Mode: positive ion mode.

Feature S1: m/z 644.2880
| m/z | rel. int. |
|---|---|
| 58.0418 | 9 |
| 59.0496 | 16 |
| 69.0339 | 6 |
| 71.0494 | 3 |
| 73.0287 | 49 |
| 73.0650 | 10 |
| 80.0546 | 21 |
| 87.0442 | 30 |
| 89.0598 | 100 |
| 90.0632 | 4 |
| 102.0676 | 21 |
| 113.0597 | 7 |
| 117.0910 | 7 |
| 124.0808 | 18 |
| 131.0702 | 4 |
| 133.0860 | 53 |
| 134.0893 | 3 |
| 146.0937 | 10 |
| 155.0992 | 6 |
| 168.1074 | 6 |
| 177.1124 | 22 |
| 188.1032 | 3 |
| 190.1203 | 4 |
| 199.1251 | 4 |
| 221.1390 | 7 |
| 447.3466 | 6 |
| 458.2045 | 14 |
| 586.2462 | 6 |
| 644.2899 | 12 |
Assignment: Small ions: 133.0860 C6H13O3+, 117.0910 C6H13O2+, 113.0597 C6H9O2+, 89.0598 C4H9O2+, 87.0442 C4H7O2+, 73.0650 C4H9O+, 73.0287 C3H5O2+, 69.0339 C4H5O+, 59.0496 C3H7O+. Commonly read as 133.0860 (polyethylene glycol unit), 89.0598 (polyethylene glycol unit), though other structures fit. No confident formula. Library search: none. Elutes at 5.0 min.

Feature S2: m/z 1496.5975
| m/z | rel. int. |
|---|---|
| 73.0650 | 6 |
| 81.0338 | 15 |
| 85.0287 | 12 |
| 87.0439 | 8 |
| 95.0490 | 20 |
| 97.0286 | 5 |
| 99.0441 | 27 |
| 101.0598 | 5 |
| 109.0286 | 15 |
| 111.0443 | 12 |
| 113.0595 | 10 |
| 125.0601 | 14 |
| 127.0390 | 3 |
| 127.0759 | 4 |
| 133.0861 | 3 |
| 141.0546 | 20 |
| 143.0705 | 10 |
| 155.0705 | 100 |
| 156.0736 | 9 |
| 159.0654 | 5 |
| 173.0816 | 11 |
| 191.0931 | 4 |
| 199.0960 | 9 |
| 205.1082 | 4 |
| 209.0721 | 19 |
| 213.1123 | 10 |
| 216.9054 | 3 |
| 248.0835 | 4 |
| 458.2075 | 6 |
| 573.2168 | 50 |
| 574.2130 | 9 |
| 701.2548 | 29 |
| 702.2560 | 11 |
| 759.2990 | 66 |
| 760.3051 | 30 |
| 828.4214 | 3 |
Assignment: Small ions: 159.0654 C7H11O4+, 155.0705 C8H11O3+, 143.0705 C7H11O3+, 141.0546 C7H9O3+, 125.0601 C7H9O2+, 111.0443 C6H7O2+, 109.0286 C6H5O2+, 99.0441 C5H7O2+, 97.0286 C5H5O2+, 95.0490 C6H7O+, 87.0439 C4H7O2+, 85.0287 C4H5O2+, 81.0338 C5H5O+, 73.0650 C4H9O+. No confident formula. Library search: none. Elutes at 5.1 min.

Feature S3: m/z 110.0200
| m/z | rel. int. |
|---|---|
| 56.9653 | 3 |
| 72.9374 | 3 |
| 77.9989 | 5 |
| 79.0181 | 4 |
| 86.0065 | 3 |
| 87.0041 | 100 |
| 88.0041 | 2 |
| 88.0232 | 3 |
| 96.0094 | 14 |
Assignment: Probably not a sample metabolite as such: magnesium adduct ion, MgC2H4N3O+. Estimated probability 0.92. Elutes at 5.1 min.

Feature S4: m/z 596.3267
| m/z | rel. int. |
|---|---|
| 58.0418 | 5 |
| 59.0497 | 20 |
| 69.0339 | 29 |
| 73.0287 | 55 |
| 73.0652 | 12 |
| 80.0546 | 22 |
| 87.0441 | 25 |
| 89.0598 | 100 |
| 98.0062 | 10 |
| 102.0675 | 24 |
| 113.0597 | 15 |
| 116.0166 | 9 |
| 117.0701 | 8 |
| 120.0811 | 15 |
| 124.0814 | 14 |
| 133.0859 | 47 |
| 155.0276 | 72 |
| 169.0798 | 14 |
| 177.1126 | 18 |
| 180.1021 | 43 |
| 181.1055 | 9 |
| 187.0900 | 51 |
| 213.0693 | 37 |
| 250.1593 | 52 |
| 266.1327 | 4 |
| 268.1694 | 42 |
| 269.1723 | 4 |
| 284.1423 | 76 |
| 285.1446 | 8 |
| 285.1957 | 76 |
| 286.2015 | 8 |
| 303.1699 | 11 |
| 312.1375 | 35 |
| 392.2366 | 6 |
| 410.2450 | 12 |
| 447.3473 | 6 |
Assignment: Likely formula C32H45N5O4S ([M+H]+, ion C32H46N5O4S+). Estimated probability 0.74. Elutes at 5.1 min.
Peak formulas, by exact mass: 59.0497: C3H7O+; 69.0339: C4H5O+; 73.0287: C3H5O2+; 73.0652: C4H9O+; 87.0441: C4H7O2+; 98.0062: C4H4NS+; 113.0597: C6H9O2+; 116.0166: C4H6NOS+; 117.0701: C9H9+; 120.0811: C8H10N+; 155.0276: C6H7N2OS+; 169.0798: C8H13N2S+; 180.1021: C10H14NO2+; 187.0900: C8H15N2OS+; 266.1327: C13H20N3OS+; 285.1957: C18H25N2O+; 303.1699: C17H23N2O3+; 410.2450: C24H32N3O3+ loss of C8H14N2OS; 447.3473: C29H43N4+ loss of C3H3NO4S
Chance of each structure for C32H45N5O4S [M+H]+: 18% CC(C)C(NC(=O)N(C)Cc1csc(C(C)(C)O)n1)C(=O)NC(Cc1ccccc1)CC(O)C(N)Cc1ccccc1; 16% CC(C)C1=NC(CN(C)C(=O)NC(C(=O)NC(Cc2ccccc2)CC(O)C(N)Cc2ccccc2)C(C)C)=CS1=O; 7% CC(C)c1scc(CN(C)C(=O)NC(C(=O)NC(Cc2ccccc2)CC(O)C(N)Cc2ccccc2)C(C)C)[n+]1[O-]; 5% CC(CO)c1nc(CN(C)C(=O)NC(C(=O)NC(Cc2ccccc2)CC(O)C(N)Cc2ccccc2)C(C)C)cs1 (in silico); 54% not listed

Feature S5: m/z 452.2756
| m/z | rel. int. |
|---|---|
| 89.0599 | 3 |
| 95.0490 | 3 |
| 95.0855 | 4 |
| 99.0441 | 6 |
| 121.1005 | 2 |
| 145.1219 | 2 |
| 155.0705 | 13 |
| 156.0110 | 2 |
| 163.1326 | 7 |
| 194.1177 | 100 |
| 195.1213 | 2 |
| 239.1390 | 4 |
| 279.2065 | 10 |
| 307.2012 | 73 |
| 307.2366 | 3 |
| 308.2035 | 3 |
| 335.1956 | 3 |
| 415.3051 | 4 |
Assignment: Small ions: 163.1326 C8H19O3+, 155.0705 C8H11O3+, 99.0441 C5H7O2+. Formula candidates: C23H38N3O6+ (85% of fragment height). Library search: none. Elutes at 5.1 min.

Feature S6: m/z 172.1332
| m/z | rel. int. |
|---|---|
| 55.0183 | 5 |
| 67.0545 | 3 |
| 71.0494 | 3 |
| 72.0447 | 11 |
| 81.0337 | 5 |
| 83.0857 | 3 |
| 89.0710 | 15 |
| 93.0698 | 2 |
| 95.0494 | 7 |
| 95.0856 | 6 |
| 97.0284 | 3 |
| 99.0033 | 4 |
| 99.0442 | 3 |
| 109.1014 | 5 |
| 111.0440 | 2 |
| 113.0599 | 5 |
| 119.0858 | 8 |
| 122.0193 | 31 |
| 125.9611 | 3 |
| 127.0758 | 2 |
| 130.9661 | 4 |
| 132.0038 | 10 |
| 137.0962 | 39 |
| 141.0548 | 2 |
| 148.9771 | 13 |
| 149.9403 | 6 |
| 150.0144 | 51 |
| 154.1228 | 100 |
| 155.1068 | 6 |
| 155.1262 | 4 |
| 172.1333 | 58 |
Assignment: Likely gabapentin, NCC1(CC(=O)O)CCCCC1 or a close isomer (C9H17NO2, [M+H]+). Estimated probability 0.84. Elutes at 5.1 min.
Peak formulas, by exact mass: 55.0183: C3H3O+ loss of C6H15NO; 72.0447: C3H6NO+ loss of C6H12O; 81.0337: C5H5O+ loss of C4H13NO; 95.0494: C6H7O+ loss of C3H11NO; 95.0856: C7H11+ loss of C2H7NO2; 109.1014: C8H13+ loss of CH5NO2; 113.0599: C6H9O2+ loss of C3H9N; 119.0858: C9H11+ loss of 2 H2O + NH3; 137.0962: C9H13O+ loss of H2O + NH3; 154.1228: C9H16NO+ loss of H2O; 155.1068: C9H15O2+ loss of NH3; 172.1333: C9H18NO2+ precursor
Chance of each structure for C9H17NO2 [M+H]+: 46% gabapentin, NCC1(CC(=O)O)CCCCC1; 54% not listed

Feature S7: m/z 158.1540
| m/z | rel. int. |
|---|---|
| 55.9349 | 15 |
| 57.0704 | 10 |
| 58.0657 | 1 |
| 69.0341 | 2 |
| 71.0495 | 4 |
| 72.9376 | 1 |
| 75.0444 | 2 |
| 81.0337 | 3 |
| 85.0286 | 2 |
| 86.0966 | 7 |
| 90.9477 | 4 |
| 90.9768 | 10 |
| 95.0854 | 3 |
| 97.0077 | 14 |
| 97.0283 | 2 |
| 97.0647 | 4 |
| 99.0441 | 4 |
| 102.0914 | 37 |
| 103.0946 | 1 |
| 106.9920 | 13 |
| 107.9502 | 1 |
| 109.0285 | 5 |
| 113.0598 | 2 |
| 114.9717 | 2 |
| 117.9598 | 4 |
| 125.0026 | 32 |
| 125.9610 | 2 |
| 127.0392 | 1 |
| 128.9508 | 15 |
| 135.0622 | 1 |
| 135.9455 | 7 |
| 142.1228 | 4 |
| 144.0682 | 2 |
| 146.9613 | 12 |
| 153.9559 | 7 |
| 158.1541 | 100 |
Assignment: Likely formula C9H19NO ([M+H]+, ion C9H20NO+). Elutes at 5.1 min.

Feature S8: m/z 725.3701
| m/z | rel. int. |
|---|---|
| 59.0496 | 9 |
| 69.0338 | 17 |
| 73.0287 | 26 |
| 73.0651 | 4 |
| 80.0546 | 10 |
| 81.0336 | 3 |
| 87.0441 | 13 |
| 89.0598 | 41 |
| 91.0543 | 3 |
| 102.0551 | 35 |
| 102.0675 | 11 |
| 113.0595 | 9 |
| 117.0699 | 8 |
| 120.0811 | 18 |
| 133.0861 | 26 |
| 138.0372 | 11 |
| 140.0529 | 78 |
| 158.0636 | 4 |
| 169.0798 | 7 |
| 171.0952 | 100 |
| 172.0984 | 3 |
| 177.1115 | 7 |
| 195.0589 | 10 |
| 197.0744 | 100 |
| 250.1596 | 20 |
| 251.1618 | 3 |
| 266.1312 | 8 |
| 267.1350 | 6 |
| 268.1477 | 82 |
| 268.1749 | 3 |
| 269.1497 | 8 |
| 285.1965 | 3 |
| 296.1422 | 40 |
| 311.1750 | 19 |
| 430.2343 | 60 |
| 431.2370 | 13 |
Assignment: Small ions: 133.0861 C6H13O3+, 120.0811 C8H10N+, 117.0699 C9H9+, 113.0595 C6H9O2+, 102.0551 C4H8NO2+, 89.0598 C4H9O2+, 87.0441 C4H7O2+, 73.0287 C3H5O2+, 69.0338 C4H5O+, 59.0496 C3H7O+. Commonly read as 133.0861 (polyethylene glycol unit), 120.0811 (phenylalanine immonium), 89.0598 (polyethylene glycol unit), though other structures fit. No confident formula. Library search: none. Elutes at 5.1 min.

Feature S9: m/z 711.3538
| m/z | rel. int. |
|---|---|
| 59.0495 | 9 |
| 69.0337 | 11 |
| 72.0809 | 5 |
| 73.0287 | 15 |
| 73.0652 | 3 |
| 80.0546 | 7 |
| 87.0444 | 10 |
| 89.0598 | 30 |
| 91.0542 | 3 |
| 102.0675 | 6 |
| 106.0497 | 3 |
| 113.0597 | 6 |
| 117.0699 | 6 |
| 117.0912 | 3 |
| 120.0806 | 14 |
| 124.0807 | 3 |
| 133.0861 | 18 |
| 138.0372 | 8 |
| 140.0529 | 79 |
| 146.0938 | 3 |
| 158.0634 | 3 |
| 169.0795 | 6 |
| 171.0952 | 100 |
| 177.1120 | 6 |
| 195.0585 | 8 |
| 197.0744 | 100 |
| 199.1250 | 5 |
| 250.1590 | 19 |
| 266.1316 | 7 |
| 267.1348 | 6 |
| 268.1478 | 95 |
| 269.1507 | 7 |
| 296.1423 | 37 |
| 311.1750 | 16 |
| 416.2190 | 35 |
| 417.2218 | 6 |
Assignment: Likely formula C36H50N6O7S ([M+H]+, ion C36H51N6O7S+). Estimated probability 0.80. Elutes at 5.2 min.
Peak formulas, by exact mass: 59.0495: C3H7O+; 69.0337: C4H5O+; 72.0809: C4H10N+; 73.0287: C3H5O2+; 87.0444: C4H7O2+; 113.0597: C6H9O2+; 117.0699: C9H9+; 120.0806: C8H10N+; 138.0372: C7H8NS+; 140.0529: C7H10NS+; 169.0795: C8H13N2S+; 171.0952: C8H15N2S+; 195.0585: C9H11N2OS+; 197.0744: C9H13N2OS+; 266.1316: C13H20N3OS+; 268.1478: C13H22N3OS+

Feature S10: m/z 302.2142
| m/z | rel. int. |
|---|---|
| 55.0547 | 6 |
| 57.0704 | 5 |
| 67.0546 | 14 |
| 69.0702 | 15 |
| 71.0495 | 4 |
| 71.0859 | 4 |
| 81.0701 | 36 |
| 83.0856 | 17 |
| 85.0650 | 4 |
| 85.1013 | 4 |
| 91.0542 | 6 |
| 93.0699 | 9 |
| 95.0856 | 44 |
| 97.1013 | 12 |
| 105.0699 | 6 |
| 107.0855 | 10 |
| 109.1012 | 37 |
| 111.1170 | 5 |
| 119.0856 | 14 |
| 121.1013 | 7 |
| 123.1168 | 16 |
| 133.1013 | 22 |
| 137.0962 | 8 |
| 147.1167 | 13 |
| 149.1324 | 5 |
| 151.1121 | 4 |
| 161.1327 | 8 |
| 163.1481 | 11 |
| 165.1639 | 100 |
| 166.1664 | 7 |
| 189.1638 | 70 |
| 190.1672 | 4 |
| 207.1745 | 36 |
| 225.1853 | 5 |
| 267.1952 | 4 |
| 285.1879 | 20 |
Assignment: Tentative composition C16H32NO2S+. A better scan would help confirm this. Estimated probability 0.79. Elutes at 5.2 min.
Peak formulas, by exact mass: 55.0547: C4H7+; 57.0704: C4H9+; 67.0546: C5H7+; 69.0702: C5H9+; 81.0701: C6H9+; 83.0856: C6H11+; 85.0650: C5H9O+; 91.0542: C7H7+; 93.0699: C7H9+; 95.0856: C7H11+; 97.1013: C7H13+; 105.0699: C8H9+ loss of C8H23NO2S; 107.0855: C8H11+ loss of C8H21NO2S; 109.1012: C8H13+ loss of C8H19NO2S; 111.1170: C8H15+ loss of C8H17NO2S; 119.0856: C9H11+ loss of C7H21NO2S; 121.1013: C9H13+ loss of C7H19NO2S; 123.1168: C9H15+ loss of C7H17NO2S; 133.1013: C10H13+ loss of C6H19NO2S; 137.0962: C9H13O+ loss of C7H19NOS; 147.1167: C11H15+ loss of C5H17NO2S; 149.1324: C11H17+ loss of C5H15NO2S; 151.1121: C10H15O+ loss of C6H17NOS; 161.1327: C12H17+ loss of C4H15NO2S; 163.1481: C12H19+ loss of C4H13NO2S; 165.1639: C12H21+ loss of C4H11NO2S; 189.1638: C14H21+ loss of C2H11NO2S; 207.1745: C14H23O+ loss of C2H9NOS; 225.1853: C14H25O2+ loss of C2H7NS; 285.1879: C16H29O2S+ loss of NH3

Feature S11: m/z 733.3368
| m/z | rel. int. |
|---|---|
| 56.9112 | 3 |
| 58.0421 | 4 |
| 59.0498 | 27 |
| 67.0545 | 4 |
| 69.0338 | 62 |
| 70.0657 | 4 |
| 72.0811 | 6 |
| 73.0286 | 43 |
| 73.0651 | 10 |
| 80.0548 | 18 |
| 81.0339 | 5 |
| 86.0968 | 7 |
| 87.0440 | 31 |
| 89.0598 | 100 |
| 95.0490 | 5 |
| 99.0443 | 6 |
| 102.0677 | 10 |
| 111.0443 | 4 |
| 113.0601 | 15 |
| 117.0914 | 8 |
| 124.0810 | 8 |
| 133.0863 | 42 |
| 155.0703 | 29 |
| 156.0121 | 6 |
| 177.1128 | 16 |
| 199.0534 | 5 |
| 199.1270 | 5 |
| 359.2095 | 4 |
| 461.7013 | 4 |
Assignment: Likely formula C36H50N6O7S ([M+Na]+, ion C36H50N6NaO7S+). Class: Carboxylic acids and derivatives. This ion alone may not settle the call. Estimated probability 0.75. Elutes at 5.2 min.
Peak formulas, by exact mass: 59.0498: C3H7O+; 69.0338: C4H5O+; 70.0657: C4H8N+; 72.0811: C4H10N+; 73.0286: C3H5O2+; 73.0651: C4H9O+; 81.0339: C5H5O+; 86.0968: C5H12N+; 87.0440: C4H7O2+; 95.0490: C6H7O+; 99.0443: C5H7O2+; 111.0443: C6H7O2+; 113.0601: C6H9O2+; 117.0914: C6H13O2+

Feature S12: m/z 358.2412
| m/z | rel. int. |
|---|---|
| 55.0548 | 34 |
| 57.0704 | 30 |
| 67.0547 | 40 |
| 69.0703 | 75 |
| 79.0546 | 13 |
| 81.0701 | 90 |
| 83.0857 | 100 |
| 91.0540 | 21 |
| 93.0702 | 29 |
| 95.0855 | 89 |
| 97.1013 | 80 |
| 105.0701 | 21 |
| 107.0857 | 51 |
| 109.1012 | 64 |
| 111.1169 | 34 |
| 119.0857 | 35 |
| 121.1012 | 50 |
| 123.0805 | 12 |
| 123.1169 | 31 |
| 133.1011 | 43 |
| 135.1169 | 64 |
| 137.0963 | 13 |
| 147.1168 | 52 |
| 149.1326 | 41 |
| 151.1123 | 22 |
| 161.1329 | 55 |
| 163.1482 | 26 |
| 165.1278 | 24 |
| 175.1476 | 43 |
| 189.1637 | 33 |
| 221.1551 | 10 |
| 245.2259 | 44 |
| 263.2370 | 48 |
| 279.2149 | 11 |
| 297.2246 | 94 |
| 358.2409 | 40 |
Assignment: Formula candidates: C19H36NO3S+ (100% of fragment height). The first would be C19H35NO3S as [M+H]+. Under C19H36NO3S+: fragment formulas: 297.2246 C18H33OS+, 279.2149 C18H31S+, 263.2370 C18H31O+, 245.2259 C18H29+, 189.1637 C14H21+, 175.1476 C13H19+, 165.1278 C11H17O+, 163.1482 C12H19+, 161.1329 C12H17+, 151.1123 C10H15O+, 149.1326 C11H17+, 147.1168 C11H15+, 137.0963 C9H13O+, 135.1169 C10H15+, 133.1011 C10H13+, 123.1169 C9H15+, 123.0805 C8H11O+, 121.1012 C9H13+, 119.0857 C9H11+, 111.1169 C8H15+, 109.1012 C8H13+, 107.0857 C8H11+, 105.0701 C8H9+, 97.1013 C7H13+, 95.0855 C7H11+, 93.0702 C7H9+, 91.0540 C7H7+, 83.0857 C6H11+, 81.0701 C6H9+, 79.0546 C6H7+, 69.0703 C5H9+, 67.0547 C5H7+, 57.0704 C4H9+, 55.0548 C4H7+. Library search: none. Elutes at 5.2 min.

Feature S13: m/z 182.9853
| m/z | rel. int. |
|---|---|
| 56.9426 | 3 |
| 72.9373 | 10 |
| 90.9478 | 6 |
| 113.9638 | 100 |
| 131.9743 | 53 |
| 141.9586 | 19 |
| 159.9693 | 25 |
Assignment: Likely inorganic or metal-containing ion. Estimated probability 0.80. Elutes at 5.2 min.

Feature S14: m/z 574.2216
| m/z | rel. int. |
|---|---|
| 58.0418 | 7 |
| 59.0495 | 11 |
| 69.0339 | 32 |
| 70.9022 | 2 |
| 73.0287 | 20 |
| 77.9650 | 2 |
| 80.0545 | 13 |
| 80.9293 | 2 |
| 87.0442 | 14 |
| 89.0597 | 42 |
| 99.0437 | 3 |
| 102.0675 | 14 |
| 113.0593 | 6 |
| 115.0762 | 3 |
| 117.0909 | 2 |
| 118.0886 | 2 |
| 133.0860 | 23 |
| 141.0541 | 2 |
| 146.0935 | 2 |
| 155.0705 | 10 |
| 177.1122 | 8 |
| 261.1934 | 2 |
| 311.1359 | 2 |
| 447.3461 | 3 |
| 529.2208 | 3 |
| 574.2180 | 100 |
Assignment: Small ions: 155.0705 C8H11O3+, 133.0860 C6H13O3+, 89.0597 C4H9O2+, 87.0442 C4H7O2+, 73.0287 C3H5O2+, 69.0339 C4H5O+, 59.0495 C3H7O+. Commonly read as 133.0860 (polyethylene glycol unit), 89.0597 (polyethylene glycol unit), though other structures fit. No confident formula. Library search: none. Elutes at 5.2 min.

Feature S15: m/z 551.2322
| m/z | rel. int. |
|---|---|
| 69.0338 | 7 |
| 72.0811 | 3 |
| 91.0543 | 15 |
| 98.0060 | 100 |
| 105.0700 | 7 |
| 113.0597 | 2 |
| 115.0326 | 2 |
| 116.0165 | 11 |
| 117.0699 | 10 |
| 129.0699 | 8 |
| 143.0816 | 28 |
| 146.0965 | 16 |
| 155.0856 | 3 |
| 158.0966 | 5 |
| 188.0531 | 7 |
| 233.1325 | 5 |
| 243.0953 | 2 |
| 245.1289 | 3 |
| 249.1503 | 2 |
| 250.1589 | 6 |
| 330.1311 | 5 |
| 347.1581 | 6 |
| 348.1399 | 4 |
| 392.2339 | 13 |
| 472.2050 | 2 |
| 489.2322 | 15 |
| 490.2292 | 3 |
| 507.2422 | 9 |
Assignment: [M+H]+ of C29H34N4O5S; a weak lead is CC(C)C1NC(=O)N(C(Cc2ccccc2)CC(O)C(Cc2ccccc2)NC(=O)OCc2cncs2)C1=O or something close to it. Class: Azolidines. Estimated probability 0.53. Elutes at 5.2 min.
Peak formulas, by exact mass: 69.0338: C4H5O+; 91.0543: C7H7+; 98.0060: C4H4NS+; 105.0700: C8H9+; 116.0165: C4H6NOS+; 117.0699: C9H9+; 129.0699: C10H9+; 143.0816: C6H11N2O2+; 146.0965: C10H12N+; 158.0966: C11H12N+; 188.0531: C11H10NS+; 330.1311: C22H20NS+; 347.1581: C22H23N2S+; 392.2339: C24H30N3O2+ loss of C5H5NO3S; 489.2322: C28H33N4O2S+ loss of CH2O3; 507.2422: C28H35N4O3S+ loss of CO2
Chance of each structure for C29H34N4O5S [M+H]+: 44% CC(C)C1NC(=O)N(C(Cc2ccccc2)CC(O)C(Cc2ccccc2)NC(=O)OCc2cncs2)C1=O; 3% CC(C)C1NC(=O)N(C(Cc2ccccc2)CC(O)C(Cc2ccccc2)N(Cc2cncs2)C(=O)O)C1=O; 53% not listed

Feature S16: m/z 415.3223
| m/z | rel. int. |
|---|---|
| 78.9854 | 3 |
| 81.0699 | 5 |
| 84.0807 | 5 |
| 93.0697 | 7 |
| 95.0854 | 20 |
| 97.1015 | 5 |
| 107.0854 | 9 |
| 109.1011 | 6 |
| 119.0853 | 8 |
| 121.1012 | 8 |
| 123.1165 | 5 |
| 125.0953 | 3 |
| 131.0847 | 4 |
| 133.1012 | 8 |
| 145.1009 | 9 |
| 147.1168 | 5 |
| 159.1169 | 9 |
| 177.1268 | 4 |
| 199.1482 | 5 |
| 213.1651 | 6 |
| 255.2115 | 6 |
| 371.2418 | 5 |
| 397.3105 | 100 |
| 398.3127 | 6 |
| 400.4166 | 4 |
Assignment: Likely trihydroxycholestanoic acid, CC(CCCC(C)C1CCC2C3C(O)CC4CC(O)CCC4(C)C3CC(O)C12C)C(=O)O or a close isomer (C27H46O5, [M+H-2H2O]+). Estimated probability 0.77. Elutes at 5.2 min.
Peak formulas, by exact mass: 81.0699: C6H9+; 93.0697: C7H9+; 95.0854: C7H11+; 97.1015: C7H13+; 107.0854: C8H11+; 109.1011: C8H13+; 119.0853: C9H11+; 121.1012: C9H13+; 123.1165: C9H15+; 133.1012: C10H13+; 145.1009: C11H13+; 147.1168: C11H15+; 159.1169: C12H15+; 177.1268: C12H17O+; 199.1482: C15H19+; 255.2115: C19H27+ loss of C8H16O3; 397.3105: C27H41O2+ loss of H2O
Chance of each structure for C27H46O5 [M+H-2H2O]+: 10% trihydroxycholestanoic acid, CC(CCCC(C)C1CCC2C3C(O)CC4CC(O)CCC4(C)C3CC(O)C12C)C(=O)O; 6% CC(CCCC(C)C1CC(O)C2C3C(O)CC4CC(O)CCC4(C)C3CCC12C)C(=O)O; 4% CCC1C(O)C2C(CC(O)C3(C)C(C(C)CC(C)C(=O)O)CCC23)C2(C)CCC(O)CC12; 80% not listed

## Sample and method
Organism or sample type: Homo sapiens
Acquired on: Q Exactive
Sample metadata: method: C18 RP UHPLC positive, Q Exactive; material: stool; treatment: stored in buffer
Dataset: Neurogerm Core buffer-stored samples.
